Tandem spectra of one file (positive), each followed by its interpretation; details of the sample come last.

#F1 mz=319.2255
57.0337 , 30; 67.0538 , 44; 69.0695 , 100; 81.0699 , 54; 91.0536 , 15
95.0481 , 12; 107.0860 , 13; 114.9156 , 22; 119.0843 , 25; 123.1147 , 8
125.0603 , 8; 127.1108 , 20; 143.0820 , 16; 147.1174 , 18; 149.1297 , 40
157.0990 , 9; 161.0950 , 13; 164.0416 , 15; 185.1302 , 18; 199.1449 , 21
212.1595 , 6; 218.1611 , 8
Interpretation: Best ion formula, uncertain: C20H31O3+. Confidence 0.81. It comes off at 390 s.
Assigned peaks: m/z 161.0950 C11H13O+ (C9H18O2 lost) | m/z 147.1174 C11H15+ (C9H16O3 lost) | m/z 127.1108 C8H15O+ (C12H16O2 lost) | m/z 125.0603 C7H9O2+ (C13H22O lost) | m/z 107.0860 C8H11+ | m/z 95.0481 C6H7O+ | m/z 91.0536 C7H7+ | m/z 81.0699 C6H9+ | m/z 69.0695 C5H9+ | m/z 67.0538 C5H7+ | m/z 57.0337 C3H5O+

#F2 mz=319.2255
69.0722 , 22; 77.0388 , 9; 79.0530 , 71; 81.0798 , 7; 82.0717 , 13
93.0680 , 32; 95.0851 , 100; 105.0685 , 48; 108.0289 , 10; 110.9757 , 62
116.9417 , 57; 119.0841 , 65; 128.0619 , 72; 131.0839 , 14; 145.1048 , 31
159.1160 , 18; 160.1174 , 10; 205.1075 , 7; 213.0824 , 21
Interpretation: The ion is C20H31O3+. It comes off at 391 s.

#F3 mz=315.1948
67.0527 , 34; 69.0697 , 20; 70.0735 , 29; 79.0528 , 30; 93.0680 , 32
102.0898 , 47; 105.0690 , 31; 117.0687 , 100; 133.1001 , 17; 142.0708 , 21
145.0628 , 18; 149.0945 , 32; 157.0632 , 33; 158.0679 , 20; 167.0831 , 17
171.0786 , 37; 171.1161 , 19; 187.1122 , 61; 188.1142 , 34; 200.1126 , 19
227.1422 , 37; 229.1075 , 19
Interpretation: Ion C20H27O3+, likely [M+H]+ of C20H26O3; structure open. Some main peaks are unassigned, so the spectrum may be mixed. It comes off at 391 s.

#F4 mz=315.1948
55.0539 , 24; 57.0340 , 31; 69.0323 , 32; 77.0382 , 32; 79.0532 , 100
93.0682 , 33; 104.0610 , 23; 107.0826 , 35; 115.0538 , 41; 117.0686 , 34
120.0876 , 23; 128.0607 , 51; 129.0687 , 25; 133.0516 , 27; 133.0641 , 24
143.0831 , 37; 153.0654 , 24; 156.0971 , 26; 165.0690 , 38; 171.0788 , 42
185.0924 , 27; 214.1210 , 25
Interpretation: The ion is C20H27O3+. It comes off at 391 s.

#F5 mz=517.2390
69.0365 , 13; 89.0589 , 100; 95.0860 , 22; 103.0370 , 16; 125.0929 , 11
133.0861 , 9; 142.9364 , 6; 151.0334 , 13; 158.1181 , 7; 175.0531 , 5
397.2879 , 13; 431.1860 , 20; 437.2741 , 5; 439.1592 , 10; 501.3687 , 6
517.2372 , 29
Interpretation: By mass alone: 158.1181 C8H16NO2+, 133.0861 C6H13O3+, 95.0860 C7H11+, 89.0589 C4H9O2+. Possible markers: 89.0589 (polyethylene glycol unit). It comes off at 392 s.

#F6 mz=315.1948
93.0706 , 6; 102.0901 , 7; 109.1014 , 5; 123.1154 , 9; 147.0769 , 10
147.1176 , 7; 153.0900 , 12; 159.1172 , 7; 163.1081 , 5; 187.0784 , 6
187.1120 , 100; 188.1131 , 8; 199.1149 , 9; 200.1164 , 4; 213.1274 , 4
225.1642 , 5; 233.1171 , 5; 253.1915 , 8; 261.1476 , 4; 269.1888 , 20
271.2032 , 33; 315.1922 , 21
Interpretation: [M+H]+ of C20H26O3; probably CC(C)c1ccc2c(c1)C(=O)CC1C(C)(C(=O)O)CCCC21C or a near isomer. Confidence 0.71. It comes off at 392 s.
Candidates for C20H26O3 [M+H]+, with the chance of each: CC(C)c1ccc2c(c1)C(=O)CC1C(C)(C(=O)O)CCCC21C: 0.24 | 12-Oxograndiflorenic acid, C=C1CC23CCC4C(C)(C(=O)O)CCCC4(C)C2=CC(=O)C1C3: 0.04 | CC(C)c1ccc2c(c1)C(=O)CC1C(C)(OC=O)CCCC21C: 0.04 | CC(C)c1ccc2c(c1)C(=O)CC1(C)C(C(=O)O)CCCC21C: 0.03 | not listed: 0.65
Assigned peaks: m/z 315.1922 precursor | m/z 269.1888 C19H25O+ (CH2O2 lost) | m/z 261.1476 C16H21O3+ (C4H6 lost) | m/z 233.1171 C14H17O3+ (C6H10 lost) | m/z 225.1642 C17H21+ (C3H6O3 lost) | m/z 213.1274 C15H17O+ (C5H10O2 lost) | m/z 187.1120 C13H15O+ (C7H12O2 lost) | m/z 159.1172 C12H15+ (C8H12O3 lost) | m/z 153.0900 C9H13O2+ (C11H14O lost) | m/z 147.1176 C11H15+ (C9H12O3 lost) | m/z 109.1014 C8H13+ | m/z 93.0706 C7H9+

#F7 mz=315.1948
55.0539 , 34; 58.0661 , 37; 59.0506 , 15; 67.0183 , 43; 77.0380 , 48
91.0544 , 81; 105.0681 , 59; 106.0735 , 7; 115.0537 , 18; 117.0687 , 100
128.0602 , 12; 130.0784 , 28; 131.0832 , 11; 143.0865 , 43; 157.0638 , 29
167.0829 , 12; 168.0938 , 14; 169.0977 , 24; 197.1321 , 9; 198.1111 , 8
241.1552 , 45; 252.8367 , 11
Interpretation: Ion C20H27O3+, likely [M+H]+ of C20H26O3; structure open. Confidence 0.76. It comes off at 393 s.
Assigned peaks: m/z 197.1321 C15H17+ (C5H10O3 lost) | m/z 168.0938 C13H12+• | m/z 157.0638 C11H9O+ (C9H18O2 lost) | m/z 130.0784 C10H10+• | m/z 117.0687 C9H9+ (C11H18O3 lost) | m/z 115.0537 C9H7+ | m/z 91.0544 C7H7+ | m/z 77.0380 C6H5+ | m/z 67.0183 C4H3O+ | m/z 55.0539 C4H7+

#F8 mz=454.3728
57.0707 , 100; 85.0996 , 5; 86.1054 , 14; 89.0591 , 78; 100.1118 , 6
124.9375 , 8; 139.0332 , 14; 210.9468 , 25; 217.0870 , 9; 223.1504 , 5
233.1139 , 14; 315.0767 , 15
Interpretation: Best ion formula, uncertain: C23H52NO7+. This scan alone may not settle the call. Confidence 0.73. It comes off at 393 s.
Candidates for C23H48O7 [M+NH4]+, with the chance of each: CCCCCCCCCCCOCCOCCOCCOCCOCCOCCO: 0.29 | CCCCCCCOCCOCCOCCOCCOCCOCCOCCCC: 0.03 | not listed: 0.68
Assigned peaks: m/z 89.0591 C4H9O2+ | m/z 57.0707 C4H9+

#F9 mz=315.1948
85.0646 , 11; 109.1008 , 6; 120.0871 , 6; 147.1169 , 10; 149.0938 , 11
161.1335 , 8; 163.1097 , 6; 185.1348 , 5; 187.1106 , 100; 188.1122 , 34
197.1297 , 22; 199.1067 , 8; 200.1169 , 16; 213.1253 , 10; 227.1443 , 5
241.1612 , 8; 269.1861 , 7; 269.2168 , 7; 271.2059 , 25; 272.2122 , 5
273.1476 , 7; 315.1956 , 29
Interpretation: Ion C20H27O3+, likely [M+H]+ of C20H26O3; structure open. This scan alone may not settle the call. Confidence 0.77. It comes off at 394 s.
Candidates for C20H26O3 [M+H]+, with the chance of each: CC(C)c1ccc2c(c1)C(=O)CC1C(C)(C(=O)O)CCCC21C: 0.28 | not listed: 0.72
Assigned peaks: m/z 315.1956 precursor | m/z 273.1476 C17H21O3+ (C3H6 lost) | m/z 271.2059 C19H27O+ (CO2 lost) | m/z 187.1106 C13H15O+ (C7H12O2 lost) | m/z 147.1169 C11H15+ (C9H12O3 lost) | m/z 109.1008 C8H13+ | m/z 85.0646 C5H9O+

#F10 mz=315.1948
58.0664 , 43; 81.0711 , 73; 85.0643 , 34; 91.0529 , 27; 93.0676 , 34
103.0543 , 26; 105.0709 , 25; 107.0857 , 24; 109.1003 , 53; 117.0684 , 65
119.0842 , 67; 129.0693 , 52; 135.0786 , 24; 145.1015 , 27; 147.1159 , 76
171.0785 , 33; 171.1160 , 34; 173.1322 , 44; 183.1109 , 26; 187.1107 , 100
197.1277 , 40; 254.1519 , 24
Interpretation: Ion C20H27O3+, likely [M+H]+ of C20H26O3; structure open. It comes off at 394 s.

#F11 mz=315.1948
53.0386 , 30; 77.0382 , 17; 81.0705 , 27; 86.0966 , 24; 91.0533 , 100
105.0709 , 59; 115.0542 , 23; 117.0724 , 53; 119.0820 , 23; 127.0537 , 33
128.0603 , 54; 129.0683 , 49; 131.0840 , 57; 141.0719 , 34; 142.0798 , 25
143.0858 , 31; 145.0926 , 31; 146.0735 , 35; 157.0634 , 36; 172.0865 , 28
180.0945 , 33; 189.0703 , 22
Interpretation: By mass alone: 143.0858 C11H11+, 127.0537 C10H7+, 115.0542 C9H7+, 91.0533 C7H7+, 86.0966 C5H12N+, 81.0705 C6H9+, 77.0382 C6H5+, 53.0386 C4H5+. Possible markers: 91.0533 (benzyl or tropylium), 86.0966 (leucine or isoleucine immonium). It comes off at 394 s.

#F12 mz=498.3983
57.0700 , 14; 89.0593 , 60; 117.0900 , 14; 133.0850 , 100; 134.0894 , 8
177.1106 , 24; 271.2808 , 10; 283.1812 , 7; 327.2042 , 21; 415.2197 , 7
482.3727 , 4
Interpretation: Tentatively CCCCCCCCCCCOCCOCCOCCOCCOCCOCCOCCO or a related isomer (C25H52O8, [M+NH4]+). Confidence 0.52. It comes off at 394 s.
Candidates for C25H52O8 [M+NH4]+, with the chance of each: CCCCCCCCCCCOCCOCCOCCOCCOCCOCCOCCO: 0.52 | not listed: 0.48
Assigned peaks: m/z 133.0850 C6H13O3+ | m/z 117.0900 C6H13O2+ | m/z 89.0593 C4H9O2+ | m/z 57.0700 C4H9+

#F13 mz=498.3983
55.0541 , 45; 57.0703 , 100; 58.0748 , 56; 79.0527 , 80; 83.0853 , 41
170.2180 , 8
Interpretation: Ion C25H56NO8+, likely [M+NH4]+ of C25H52O8; structure open. This scan alone may not settle the call. Confidence 0.89. It comes off at 394 s.
Candidates for C25H52O8 [M+NH4]+, with the chance of each: CCCCCCCCCCCOCCOCCOCCOCCOCCOCCOCCO: 0.43 | not listed: 0.57
Assigned peaks: m/z 83.0853 C6H11+ | m/z 57.0703 C4H9+ | m/z 55.0541 C4H7+

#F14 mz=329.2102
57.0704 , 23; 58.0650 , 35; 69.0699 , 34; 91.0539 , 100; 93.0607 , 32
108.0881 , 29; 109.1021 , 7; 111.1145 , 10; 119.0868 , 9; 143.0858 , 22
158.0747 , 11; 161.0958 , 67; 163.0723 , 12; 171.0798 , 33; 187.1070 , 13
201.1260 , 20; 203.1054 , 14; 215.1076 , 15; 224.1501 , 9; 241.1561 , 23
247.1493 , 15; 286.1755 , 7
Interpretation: Best ion formula, uncertain: C21H29O3+. Confidence 0.80. It comes off at 394 s.
Candidates for C21H28O3 [M+H]+, with the chance of each: 8-(4-phenylmethoxyphenoxy)octan-1-ol, OCCCCCCCCOc1ccc(OCc2ccccc2)cc1: 0.18 | not listed: 0.82
Assigned peaks: m/z 247.1493 C19H19+ (C2H10O3 lost) | m/z 215.1076 C14H15O2+ (C7H14O lost) | m/z 203.1054 C13H15O2+ (C8H14O lost) | m/z 201.1260 C14H17O+ (C7H12O2 lost) | m/z 171.0798 C12H11O+ (C9H18O2 lost) | m/z 161.0958 C11H13O+ (C10H16O2 lost) | m/z 143.0858 C11H11+ (C10H18O3 lost) | m/z 109.1021 C8H13+ | m/z 91.0539 C7H7+ | m/z 69.0699 C5H9+ | m/z 57.0704 C4H9+

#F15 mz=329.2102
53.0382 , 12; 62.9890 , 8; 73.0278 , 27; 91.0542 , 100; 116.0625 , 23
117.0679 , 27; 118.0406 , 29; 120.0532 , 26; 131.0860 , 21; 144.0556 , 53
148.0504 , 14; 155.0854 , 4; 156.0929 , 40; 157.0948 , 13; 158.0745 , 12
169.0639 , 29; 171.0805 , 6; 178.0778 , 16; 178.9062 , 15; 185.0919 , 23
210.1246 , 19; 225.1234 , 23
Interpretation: Best ion formula, uncertain: C21H29O3+. Confidence 0.68. It comes off at 394 s.
Assigned peaks: m/z 210.1246 C12H18O3+• | m/z 178.0778 C14H10+• | m/z 171.0805 C12H11O+ (C9H18O2 lost) | m/z 169.0639 C12H9O+ (C9H20O2 lost) | m/z 156.0929 C12H12+• | m/z 155.0854 C12H11+ (C9H18O3 lost) | m/z 131.0860 C10H11+ (C11H18O3 lost) | m/z 118.0406 C8H6O+• | m/z 116.0625 C9H8+• | m/z 91.0542 C7H7+ | m/z 73.0278 C3H5O2+ | m/z 53.0382 C4H5+

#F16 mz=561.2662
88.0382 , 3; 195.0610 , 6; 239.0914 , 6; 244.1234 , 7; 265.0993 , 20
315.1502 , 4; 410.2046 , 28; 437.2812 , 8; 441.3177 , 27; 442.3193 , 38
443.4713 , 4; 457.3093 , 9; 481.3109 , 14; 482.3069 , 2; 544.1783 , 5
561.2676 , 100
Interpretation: Losses from the precursor: SO3 to 481.3109. By mass alone: 88.0382 C3H6NO2+. It comes off at 395 s.

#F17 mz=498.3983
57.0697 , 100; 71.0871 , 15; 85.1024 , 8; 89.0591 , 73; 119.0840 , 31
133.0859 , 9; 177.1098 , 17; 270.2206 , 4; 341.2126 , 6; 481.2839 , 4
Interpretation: Tentatively CCCCCCCCCCCOCCOCCOCCOCCOCCOCCOCCO or a related isomer (C25H52O8, [M+NH4]+). Confidence 0.53. It comes off at 395 s.
Candidates for C25H52O8 [M+NH4]+, with the chance of each: CCCCCCCCCCCOCCOCCOCCOCCOCCOCCOCCO: 0.53 | not listed: 0.47
Assigned peaks: m/z 270.2206 C19H28N+ | m/z 133.0859 C6H13O3+ | m/z 89.0591 C4H9O2+ | m/z 57.0697 C4H9+

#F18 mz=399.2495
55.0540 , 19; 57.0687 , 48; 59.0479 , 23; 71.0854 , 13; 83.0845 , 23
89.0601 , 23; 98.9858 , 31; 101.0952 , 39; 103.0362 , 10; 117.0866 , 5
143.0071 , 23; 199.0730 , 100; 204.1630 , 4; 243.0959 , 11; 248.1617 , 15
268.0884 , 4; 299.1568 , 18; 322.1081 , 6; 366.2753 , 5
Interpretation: Tentatively Tri(butoxyethyl)phosphate, CCCCOCCOP(=O)(OCCOCCCC)OCCOCCCC (C18H39O7P, [M+H]+). This scan alone may not settle the call. Confidence 0.57. It comes off at 396 s.
Candidates for C18H39O7P [M+H]+, with the chance of each: Tri(butoxyethyl)phosphate, CCCCOCCOP(=O)(OCCOCCCC)OCCOCCCC: 0.57 | tris[2-[(2-methylpropan-2-yl)oxy]ethyl] phosphate, CC(C)(C)OCCOP(=O)(OCCOC(C)(C)C)OCCOC(C)(C)C: 0.03 | not listed: 0.40
Assigned peaks: m/z 199.0730 C6H16O5P+ | m/z 101.0952 C6H13O+ | m/z 89.0601 C4H9O2+ | m/z 83.0845 C6H11+ | m/z 71.0854 C5H11+ | m/z 55.0540 C4H7+

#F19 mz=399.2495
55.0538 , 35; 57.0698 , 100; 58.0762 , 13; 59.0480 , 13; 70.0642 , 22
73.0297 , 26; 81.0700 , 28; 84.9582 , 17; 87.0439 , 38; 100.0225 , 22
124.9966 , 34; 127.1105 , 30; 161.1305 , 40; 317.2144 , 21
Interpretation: By mass alone: 87.0439 C4H7O2+, 81.0700 C6H9+, 70.0642 C4H8N+, 57.0698 C4H9+, 55.0538 C4H7+. Possible markers: 70.0642 (proline immonium). It comes off at 396 s.

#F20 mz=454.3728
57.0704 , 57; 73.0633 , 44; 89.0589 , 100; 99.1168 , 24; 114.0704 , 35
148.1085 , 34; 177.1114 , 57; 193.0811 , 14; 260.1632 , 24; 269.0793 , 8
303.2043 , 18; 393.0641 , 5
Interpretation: Ion C23H52NO7+, likely [M+NH4]+ of C23H48O7; structure open. Confidence 0.74. It comes off at 397 s.
Candidates for C23H48O7 [M+NH4]+, with the chance of each: CCCCCCCCCCCOCCOCCOCCOCCOCCOCCO: 0.46 | CCCCCCCOCCOCCOCCOCCOCCOCCOCCCC: 0.05 | not listed: 0.49
Assigned peaks: m/z 177.1114 C8H17O4+ | m/z 99.1168 C7H15+ | m/z 89.0589 C4H9O2+ | m/z 57.0704 C4H9+

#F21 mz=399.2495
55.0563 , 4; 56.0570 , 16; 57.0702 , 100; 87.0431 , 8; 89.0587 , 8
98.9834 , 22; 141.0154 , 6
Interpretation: Tentatively Tri(butoxyethyl)phosphate, CCCCOCCOP(=O)(OCCOCCCC)OCCOCCCC (C18H39O7P, [M+H]+). Confidence 0.51. It comes off at 397 s.
Candidates for C18H39O7P [M+H]+, with the chance of each: Tri(butoxyethyl)phosphate, CCCCOCCOP(=O)(OCCOCCCC)OCCOCCCC: 0.51 | tris[2-(2-methylpropoxy)ethyl] phosphate, CC(C)COCCOP(=O)(OCCOCC(C)C)OCCOCC(C)C: 0.22 | tris(2-butan-2-yloxyethyl) phosphate, CCC(C)OCCOP(=O)(OCCOC(C)CC)OCCOC(C)CC: 0.03 | not listed: 0.24
Assigned peaks: m/z 98.9834 H4O4P+ | m/z 89.0587 C4H9O2+ | m/z 87.0431 C4H7O2+ | m/z 57.0702 C4H9+

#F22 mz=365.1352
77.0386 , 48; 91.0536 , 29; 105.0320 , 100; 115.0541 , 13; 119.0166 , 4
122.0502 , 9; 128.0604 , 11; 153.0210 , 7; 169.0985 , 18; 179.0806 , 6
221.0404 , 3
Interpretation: By mass alone: 115.0541 C9H7+, 91.0536 C7H7+, 77.0386 C6H5+. Possible markers: 91.0536 (benzyl or tropylium). It comes off at 400 s.

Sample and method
Species: Tolypocladium inflatum
Acquired on: 6545 Q-TOF LC/MS
Preparation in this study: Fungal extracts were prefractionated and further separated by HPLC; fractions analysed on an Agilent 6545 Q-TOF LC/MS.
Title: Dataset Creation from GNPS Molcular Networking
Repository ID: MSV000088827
